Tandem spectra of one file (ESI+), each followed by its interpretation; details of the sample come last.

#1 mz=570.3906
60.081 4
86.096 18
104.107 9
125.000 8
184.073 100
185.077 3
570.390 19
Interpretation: Tentative composition C31H57NO6P+. Estimated probability 0.61. Elutes at 423 s.
Assigned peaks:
  86.096 = C5H12N+
  104.107 = C5H14NO+
  125.000 = C2H6O4P+
  184.073 = C5H15NO4P+
  570.390 = C31H57NO6P+ (precursor)

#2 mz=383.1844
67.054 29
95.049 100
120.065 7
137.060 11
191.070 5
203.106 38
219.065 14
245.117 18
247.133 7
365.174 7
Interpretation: C23H27O5+; most likely C23H26O5 as [M+H]+. No structure assigned. Estimated probability 0.74. Elutes at 425 s.
Assigned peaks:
  67.054 = C5H7+
  95.049 = C6H7O+
  137.060 = C8H9O2+
  191.070 = C11H11O3+ (loss of C12H16O2)
  203.106 = C13H15O2+ (loss of C10H12O3)
  219.065 = C12H11O4+ (loss of C11H16O)
  245.117 = C15H17O3+ (loss of C8H10O2)
  247.133 = C15H19O3+ (loss of C8H8O2)
  365.174 = C23H25O4+ (loss of H2O)
Possible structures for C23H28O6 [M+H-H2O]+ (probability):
  Enprostil, COC(=O)CCC=C=CCC1C(=O)CC(O)C1C=CC(O)COc1ccccc1: 10%
  other: 90%

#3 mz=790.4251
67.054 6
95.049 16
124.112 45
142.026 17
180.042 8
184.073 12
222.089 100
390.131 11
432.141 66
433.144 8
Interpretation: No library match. No confident formula. Small ions: 124.112 C8H14N+, 95.049 C6H7O+, 67.054 C5H7+. Elutes at 425 s.

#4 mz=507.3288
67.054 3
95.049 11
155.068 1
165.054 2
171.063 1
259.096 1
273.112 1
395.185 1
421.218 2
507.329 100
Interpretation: C27H48NaO7+; most likely C27H48O7 as [M+Na]+. No structure assigned. This ion alone may not settle the call. Estimated probability 0.75. Elutes at 426 s.
Assigned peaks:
  67.054 = C5H7+
  95.049 = C6H7O+
  155.068 = C6H12NaO3+
  165.054 = C9H9O3+
  171.063 = C6H12NaO4+
  421.218 = C21H34NaO7+ (loss of C6H14)
  507.329 = C27H48NaO7+ (precursor)

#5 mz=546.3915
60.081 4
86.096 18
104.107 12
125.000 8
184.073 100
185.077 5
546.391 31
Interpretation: A weak lead: LPC O-21:3, C29H56NO6P, [M+H]+. Estimated probability 0.52. Elutes at 427 s.
Assigned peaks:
  60.081 = C3H10N+
  86.096 = C5H12N+
  104.107 = C5H14NO+
  125.000 = C2H6O4P+
  184.073 = C5H15NO4P+
  546.391 = C29H57NO6P+ (precursor)

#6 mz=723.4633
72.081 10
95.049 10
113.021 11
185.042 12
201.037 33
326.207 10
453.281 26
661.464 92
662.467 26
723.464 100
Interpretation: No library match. No confident formula. Small ions: 95.049 C6H7O+, 72.081 C4H10N+. Elutes at 427 s.

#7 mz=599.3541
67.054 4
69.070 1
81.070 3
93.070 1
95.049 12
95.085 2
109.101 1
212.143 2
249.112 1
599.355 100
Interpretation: Tentative composition C33H52NaO8+. Estimated probability 0.58. Elutes at 428 s.
Assigned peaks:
  67.054 = C5H7+
  69.070 = C5H9+
  81.070 = C6H9+
  93.070 = C7H9+
  95.049 = C6H7O+
  95.085 = C7H11+
  109.101 = C8H13+
  249.112 = C14H17O4+
  599.355 = C33H52NaO8+ (precursor)

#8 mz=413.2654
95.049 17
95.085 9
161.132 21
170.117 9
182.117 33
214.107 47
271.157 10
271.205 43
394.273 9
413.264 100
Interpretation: Tentative composition C24H38NaO4+. Estimated probability 0.69. Elutes at 428 s.
Assigned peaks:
  95.049 = C6H7O+
  95.085 = C7H11+
  161.132 = C12H17+
  271.205 = C19H27O+ (loss of C5H11NaO3)
  413.264 = C24H38NaO4+ (precursor)

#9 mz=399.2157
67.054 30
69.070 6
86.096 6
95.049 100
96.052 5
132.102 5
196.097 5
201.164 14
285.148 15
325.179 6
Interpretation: C24H31O5+; most likely C24H30O5 as [M+H]+. No structure assigned. Estimated probability 0.84. Elutes at 430 s.
Assigned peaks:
  67.054 = C5H7+
  69.070 = C5H9+
  95.049 = C6H7O+
  201.164 = C15H21+ (loss of C9H10O5)
  285.148 = C18H21O3+ (loss of C6H10O2)
  325.179 = C21H25O3+ (loss of C3H6O2)
Possible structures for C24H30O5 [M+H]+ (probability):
  Dihydrotrichodermolide, CC=CC=CC(=O)CC1=C(C)C(=O)C2(C)OC(=O)C1(C)C2CC(=O)CCC=CC: 41%
  other: 59%

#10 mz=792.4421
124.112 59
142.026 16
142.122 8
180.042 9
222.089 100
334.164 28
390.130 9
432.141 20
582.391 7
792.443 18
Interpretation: Tentative composition C44H62N3O10+. This ion alone may not settle the call. Estimated probability 0.56. Elutes at 432 s.
Assigned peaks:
  124.112 = C8H14N+
  142.026 = C6H6O4+•
  142.122 = C8H16NO+
  222.089 = C12H14O4+•
  334.164 = C18H24NO5+
  792.443 = C44H62N3O10+ (precursor)

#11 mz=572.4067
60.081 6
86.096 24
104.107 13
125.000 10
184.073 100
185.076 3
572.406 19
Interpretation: A weak lead: LPC 23:2 or its isomer PC O-23:2, C31H60NO7P, [M+H-H2O]+. Estimated probability 0.60. Elutes at 432 s.
Assigned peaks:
  60.081 = C3H10N+
  86.096 = C5H12N+
  104.107 = C5H14NO+
  125.000 = C2H6O4P+
  184.073 = C5H15NO4P+
  572.406 = C31H59NO6P+ (precursor)

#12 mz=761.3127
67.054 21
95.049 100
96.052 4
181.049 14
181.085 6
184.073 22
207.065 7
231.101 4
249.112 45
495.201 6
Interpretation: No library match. No confident formula. Small ions: 95.049 C6H7O+, 67.054 C5H7+. Elutes at 435 s.

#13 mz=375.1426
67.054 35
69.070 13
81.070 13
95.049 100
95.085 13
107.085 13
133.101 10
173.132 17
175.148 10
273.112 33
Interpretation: Tentative composition C20H23O7+. Estimated probability 0.62. Elutes at 435 s.
Assigned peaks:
  67.054 = C5H7+
  69.070 = C5H9+
  81.070 = C6H9+
  95.049 = C6H7O+
  95.085 = C7H11+
  107.085 = C8H11+
  133.101 = C10H13+
  173.132 = C13H17+
  175.148 = C13H19+ (loss of C7H4O7)
  273.112 = C16H17O4+ (loss of C4H6O3)

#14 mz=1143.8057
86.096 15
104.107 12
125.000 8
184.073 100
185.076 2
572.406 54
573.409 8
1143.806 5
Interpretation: The ion at 572.406 would be the monomer if this is a proton-bound dimer. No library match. No confident formula. Small ions: 104.107 C5H14NO+, 86.096 C5H12N+. Elutes at 435 s.

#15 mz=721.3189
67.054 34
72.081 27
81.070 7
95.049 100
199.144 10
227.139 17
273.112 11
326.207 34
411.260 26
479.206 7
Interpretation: Tentative composition C40H49O12+. Estimated probability 0.79. Elutes at 439 s.
Assigned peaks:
  67.054 = C5H7+
  81.070 = C6H9+
  95.049 = C6H7O+
  273.112 = C16H17O4+
  479.206 = C28H31O7+

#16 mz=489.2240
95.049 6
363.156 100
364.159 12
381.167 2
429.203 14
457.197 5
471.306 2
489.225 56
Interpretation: Tentative composition C28H34NaO6+. This ion alone may not settle the call. Estimated probability 0.75. Elutes at 439 s.
Assigned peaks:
  95.049 = C6H7O+
  363.156 = C21H24NaO4+ (loss of C7H10O2)
  429.203 = C26H30NaO4+ (loss of C2H4O2)
  457.197 = C27H30NaO5+ (loss of CH4O)
  489.225 = C28H34NaO6+ (precursor)

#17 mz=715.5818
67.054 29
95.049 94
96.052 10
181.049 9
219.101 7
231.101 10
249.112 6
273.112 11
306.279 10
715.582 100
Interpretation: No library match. Formula candidates: C40H79N2O8+, score 0.76. Assuming C40H79N2O8+: peaks explained: 306.279 C20H36NO+, 273.112 C16H17O4+, 249.112 C14H17O4+, 231.101 C14H15O3+, 219.101 C13H15O3+, 181.049 C9H9O4+, 95.049 C6H7O+, 67.054 C5H7+. Elutes at 439 s.

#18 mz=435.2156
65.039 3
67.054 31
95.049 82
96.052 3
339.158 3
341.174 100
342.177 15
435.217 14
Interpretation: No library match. Formula candidates: C27H31O5+, score 0.85; C19H35N2O7S+, score 0.14. Assuming C27H31O5+: fragments: 341.174 C21H25O4+, 95.049 C6H7O+, 67.054 C5H7+. Elutes at 439 s.

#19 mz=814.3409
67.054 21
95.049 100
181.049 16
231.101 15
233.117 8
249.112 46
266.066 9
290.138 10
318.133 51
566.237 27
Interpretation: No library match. No confident formula. Small ions: 95.049 C6H7O+, 67.054 C5H7+. Elutes at 440 s.

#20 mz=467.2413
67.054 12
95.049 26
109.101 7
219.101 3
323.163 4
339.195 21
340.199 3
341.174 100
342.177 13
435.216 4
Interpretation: Tentative composition C28H35O6+. Estimated probability 0.77. Elutes at 443 s.
Assigned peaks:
  67.054 = C5H7+
  95.049 = C6H7O+
  109.101 = C8H13+
  323.163 = C21H23O3+ (loss of C7H12O3)
  339.195 = C22H27O3+ (loss of C6H8O3)
  341.174 = C21H25O4+ (loss of C7H10O2)
  435.216 = C27H31O5+ (loss of CH4O)

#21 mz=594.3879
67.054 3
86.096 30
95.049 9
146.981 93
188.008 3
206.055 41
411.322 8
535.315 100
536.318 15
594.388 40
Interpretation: C31H58NNaO6P+; most likely C31H58NO6P as [M+Na]+. No structure assigned. Estimated probability 0.71. Elutes at 444 s.
Assigned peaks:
  86.096 = C5H12N+
  95.049 = C6H7O+
  146.981 = C2H5NaO4P+
  206.055 = C5H14NNaO4P+
  535.315 = C28H49NaO6P+ (loss of C3H9N)
  594.388 = C31H58NNaO6P+ (precursor)

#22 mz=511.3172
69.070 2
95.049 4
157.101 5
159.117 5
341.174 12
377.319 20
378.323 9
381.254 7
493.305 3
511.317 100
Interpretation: Tentative composition C25H48N2NaO5S+. Estimated probability 0.56. Elutes at 444 s.
Assigned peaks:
  69.070 = C5H9+
  95.049 = C6H7O+
  157.101 = C12H13+
  159.117 = C12H15+
  377.319 = C20H45N2O2S+ (loss of C5H3NaO3)
  381.254 = C19H38N2NaO2S+ (loss of C6H10O3)
  493.305 = C25H46N2NaO4S+ (loss of H2O)
  511.317 = C25H48N2NaO5S+ (precursor)
Possible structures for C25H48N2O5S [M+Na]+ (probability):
  CCCCCCCCCCCCCC(=O)SCCNC(=O)CCNC(=O)C(O)C(C)(C)CO (in silico): 18%
  other: 82%

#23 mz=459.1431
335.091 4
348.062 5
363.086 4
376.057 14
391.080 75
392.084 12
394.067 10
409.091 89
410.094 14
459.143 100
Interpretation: Tentative composition C27H23O7+. Elutes at 449 s.

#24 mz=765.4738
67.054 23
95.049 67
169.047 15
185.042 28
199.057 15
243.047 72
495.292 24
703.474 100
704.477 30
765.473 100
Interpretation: Tentative composition C40H70NaO12+. This ion alone may not settle the call. Estimated probability 0.71. Elutes at 452 s.
Assigned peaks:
  67.054 = C5H7+
  95.049 = C6H7O+
  169.047 = C6H10NaO4+
  185.042 = C6H10NaO5+
  199.057 = C7H12NaO5+
  243.047 = C8H12NaO7+
  495.292 = C25H44NaO8+
  703.474 = C39H68NaO9+ (loss of CH2O3)
  765.473 = C40H70NaO12+ (precursor)

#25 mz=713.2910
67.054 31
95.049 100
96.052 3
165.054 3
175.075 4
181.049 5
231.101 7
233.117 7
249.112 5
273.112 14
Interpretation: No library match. Formula candidates: C36H45N2O13+, score 0.15. Small ions: 95.049 C6H7O+, 67.054 C5H7+. Elutes at 452 s.

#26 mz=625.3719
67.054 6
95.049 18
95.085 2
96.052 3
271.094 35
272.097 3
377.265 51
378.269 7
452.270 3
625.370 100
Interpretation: C35H54NaO8+; most likely C35H54O8 as [M+Na]+. No structure assigned. Estimated probability 0.76. Elutes at 453 s.
Assigned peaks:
  67.054 = C5H7+
  95.049 = C6H7O+
  271.094 = C14H16NaO4+
  377.265 = C21H38NaO4+
  625.370 = C35H54NaO8+ (precursor)

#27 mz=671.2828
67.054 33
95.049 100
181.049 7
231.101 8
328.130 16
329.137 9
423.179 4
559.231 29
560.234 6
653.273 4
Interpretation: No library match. Formula candidates: C39H43O10+, score 0.85. Top candidate: [M+H]+ of C39H42O10. Assuming C39H43O10+: fragment formulas: 653.273 C39H41O9+, 559.231 C33H35O8+, 423.179 C25H27O6+, 329.137 C19H21O5+, 231.101 C14H15O3+, 181.049 C9H9O4+, 95.049 C6H7O+, 67.054 C5H7+. Elutes at 455 s.

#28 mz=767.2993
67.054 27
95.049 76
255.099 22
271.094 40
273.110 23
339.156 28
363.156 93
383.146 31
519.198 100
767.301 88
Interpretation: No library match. No confident formula. Small ions: 95.049 C6H7O+, 67.054 C5H7+. Elutes at 455 s.

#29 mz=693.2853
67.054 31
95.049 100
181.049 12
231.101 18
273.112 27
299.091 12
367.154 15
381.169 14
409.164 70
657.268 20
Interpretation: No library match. Formula candidates: C33H45N2O14+, score 0.38. Small ions: 95.049 C6H7O+, 67.054 C5H7+. Elutes at 459 s.

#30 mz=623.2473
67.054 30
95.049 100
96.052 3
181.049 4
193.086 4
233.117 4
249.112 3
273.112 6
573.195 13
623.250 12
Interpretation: Tentative composition C34H39O11+. This ion alone may not settle the call. Estimated probability 0.62. Elutes at 459 s.
Assigned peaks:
  67.054 = C5H7+
  95.049 = C6H7O+
  273.112 = C16H17O4+
  623.250 = C34H39O11+ (precursor)

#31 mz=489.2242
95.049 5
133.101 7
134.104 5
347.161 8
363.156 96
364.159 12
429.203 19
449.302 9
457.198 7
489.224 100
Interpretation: Tentative composition C28H34NaO6+. This ion alone may not settle the call. Estimated probability 0.73. Elutes at 461 s.
Assigned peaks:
  95.049 = C6H7O+
  133.101 = C10H13+
  347.161 = C21H24NaO3+ (loss of C7H10O3)
  363.156 = C21H24NaO4+ (loss of C7H10O2)
  429.203 = C26H30NaO4+ (loss of C2H4O2)
  457.198 = C27H30NaO5+ (loss of CH4O)
  489.224 = C28H34NaO6+ (precursor)

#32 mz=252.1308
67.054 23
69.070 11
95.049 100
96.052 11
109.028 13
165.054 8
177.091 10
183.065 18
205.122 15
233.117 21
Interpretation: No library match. No confident formula. Small ions: 95.049 C6H7O+, 69.070 C5H9+, 67.054 C5H7+. Elutes at 463 s.

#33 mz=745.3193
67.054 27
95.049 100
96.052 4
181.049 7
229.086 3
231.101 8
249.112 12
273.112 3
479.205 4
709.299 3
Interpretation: C42H49O12+; most likely C42H48O12 as [M+H]+. No structure assigned. Estimated probability 0.79. Elutes at 464 s.
Assigned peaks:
  67.054 = C5H7+
  95.049 = C6H7O+
  181.049 = C9H9O4+
  231.101 = C14H15O3+
  249.112 = C14H17O4+
Possible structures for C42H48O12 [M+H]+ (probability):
  CC=CC=CC(O)=C1C(=O)C2(C)C(=O)C(C)(O)C1C(C(=O)C1=C(O)C3(C)C4C(=C(O)C=CC=CC)C(O)=C(C)C(=O)C4(C)OC3(O)C(C)C1=O)C2C=CC (in silico): 12%
  CC=CC=CC(O)=C1C(=O)C2(C)C(=O)C(C)(O)C1C(C(=O)C1=C(O)C3(C)C(OC4(C)C(O)=C(C)C(=O)C(=C(O)C=CC=CC)C43)C(C)(O)C1=O)C2C=CC (in silico): 3%
  other: 85%

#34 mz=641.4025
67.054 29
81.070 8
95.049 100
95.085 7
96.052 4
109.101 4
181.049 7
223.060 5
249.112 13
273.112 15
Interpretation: Tentative composition C38H57O8+. Estimated probability 0.65. Elutes at 464 s.
Assigned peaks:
  67.054 = C5H7+
  81.070 = C6H9+
  95.049 = C6H7O+
  95.085 = C7H11+
  181.049 = C9H9O4+
  223.060 = C11H11O5+
  249.112 = C14H17O4+
  273.112 = C16H17O4+

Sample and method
Source given for the study: Alternaria
Acquired on: Q Exactive
Preparation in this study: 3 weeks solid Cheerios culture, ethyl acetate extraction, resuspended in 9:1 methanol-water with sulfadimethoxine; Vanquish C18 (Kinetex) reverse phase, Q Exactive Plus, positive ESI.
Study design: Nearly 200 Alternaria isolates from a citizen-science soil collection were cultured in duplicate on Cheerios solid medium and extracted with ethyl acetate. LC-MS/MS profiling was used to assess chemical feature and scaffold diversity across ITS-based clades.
Sample: time: 3 weeks; extract: ethyl acetate; material: fungal culture extract; method: C18 reverse phase, positive ESI, Q Exactive
Project: Chemical and Genetic Fungal Diversity
